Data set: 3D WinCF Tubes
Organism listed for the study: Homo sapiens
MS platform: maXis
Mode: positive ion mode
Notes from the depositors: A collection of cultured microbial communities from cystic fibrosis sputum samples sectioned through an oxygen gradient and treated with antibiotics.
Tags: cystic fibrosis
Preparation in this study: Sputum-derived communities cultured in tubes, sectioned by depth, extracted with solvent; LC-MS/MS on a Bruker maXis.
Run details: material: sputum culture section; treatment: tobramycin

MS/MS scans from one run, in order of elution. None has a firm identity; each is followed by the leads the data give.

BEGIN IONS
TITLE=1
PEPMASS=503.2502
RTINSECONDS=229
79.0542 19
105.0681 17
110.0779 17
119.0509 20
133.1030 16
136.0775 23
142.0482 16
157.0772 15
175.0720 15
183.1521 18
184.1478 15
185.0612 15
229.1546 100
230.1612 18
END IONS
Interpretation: By mass alone: 79.0542 C6H7+. Formula: undetermined. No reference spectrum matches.

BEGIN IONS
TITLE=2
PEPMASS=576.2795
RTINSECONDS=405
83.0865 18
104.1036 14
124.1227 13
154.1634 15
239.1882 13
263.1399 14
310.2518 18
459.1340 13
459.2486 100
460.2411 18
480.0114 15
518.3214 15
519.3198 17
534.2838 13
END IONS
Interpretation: By mass alone: 83.0865 C6H11+. Tentative formulas, best first: C30H42NO10+ (score 0.11, explains 63%). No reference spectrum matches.

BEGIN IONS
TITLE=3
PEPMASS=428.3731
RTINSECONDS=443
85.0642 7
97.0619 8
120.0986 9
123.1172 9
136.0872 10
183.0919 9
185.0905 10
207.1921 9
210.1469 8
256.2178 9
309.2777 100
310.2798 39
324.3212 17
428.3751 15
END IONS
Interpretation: Ion formula probably C25H50NO4+.
Peak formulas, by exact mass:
428.3751 C25H50NO4+ precursor
309.2777 C20H37O2+
210.1469 C12H20NO2+
123.1172 C9H15+
85.0642 C5H9O+

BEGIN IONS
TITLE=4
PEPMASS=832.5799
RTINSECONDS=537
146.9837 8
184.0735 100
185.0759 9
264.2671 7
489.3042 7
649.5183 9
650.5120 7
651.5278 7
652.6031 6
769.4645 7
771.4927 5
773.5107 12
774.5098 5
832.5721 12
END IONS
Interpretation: Likely formula C48H82NO8P ([M+H]+, ion C48H83NO8P+).
Peak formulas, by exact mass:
774.5098 C44H73NO8P+
773.5107 C45H74O8P+
652.6031 C44H78NO2+
264.2671 C18H34N+
146.9837 C4H4O4P+

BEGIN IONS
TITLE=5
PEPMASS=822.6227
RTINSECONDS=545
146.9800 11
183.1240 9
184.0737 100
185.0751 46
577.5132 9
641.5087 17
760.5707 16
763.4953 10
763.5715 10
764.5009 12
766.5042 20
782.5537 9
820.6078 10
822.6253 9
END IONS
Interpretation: A weak lead: PC 36:0;O2, C44H88NO10P, [M+H]+.
Peak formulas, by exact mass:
822.6253 C44H89NO10P+ precursor
577.5132 C37H69O4+

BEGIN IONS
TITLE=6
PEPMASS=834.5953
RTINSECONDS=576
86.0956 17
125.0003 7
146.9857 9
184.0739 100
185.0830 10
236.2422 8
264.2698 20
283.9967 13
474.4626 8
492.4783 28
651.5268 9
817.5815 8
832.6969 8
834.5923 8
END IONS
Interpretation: Likely the lipid PC 40:6 (C48H84NO8P, [M+H]+).
Peak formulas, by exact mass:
834.5923 C48H85NO8P+ precursor
492.4783 C32H62NO2+
474.4626 C32H60NO+
283.9967 C10H7NO7P+
264.2698 C18H34N+
125.0003 C2H6O4P+
86.0956 C5H12N+

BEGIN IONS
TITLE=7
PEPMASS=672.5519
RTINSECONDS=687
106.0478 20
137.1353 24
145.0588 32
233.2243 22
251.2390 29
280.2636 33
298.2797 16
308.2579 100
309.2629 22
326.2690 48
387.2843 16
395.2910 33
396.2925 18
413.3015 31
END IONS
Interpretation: Likely formula C37H70N2O7 ([M+NH4]+, ion C37H74N3O7+).

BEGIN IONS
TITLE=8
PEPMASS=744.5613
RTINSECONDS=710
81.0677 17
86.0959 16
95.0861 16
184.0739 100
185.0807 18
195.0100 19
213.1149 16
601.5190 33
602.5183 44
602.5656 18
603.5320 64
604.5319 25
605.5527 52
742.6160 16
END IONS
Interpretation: By mass alone: 95.0861 C7H11+, 86.0959 C5H12N+. Formula: undetermined. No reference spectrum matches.

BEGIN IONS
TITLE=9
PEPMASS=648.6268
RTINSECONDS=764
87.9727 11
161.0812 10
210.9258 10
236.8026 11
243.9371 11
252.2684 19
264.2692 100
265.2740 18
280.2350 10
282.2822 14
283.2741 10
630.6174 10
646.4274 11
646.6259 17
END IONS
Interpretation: Likely the lipid Cer 42:2;O2 (C42H81NO3, [M+H]+).
Peak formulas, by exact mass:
630.6174 C42H80NO2+
264.2692 C18H34N+
252.2684 C17H34N+
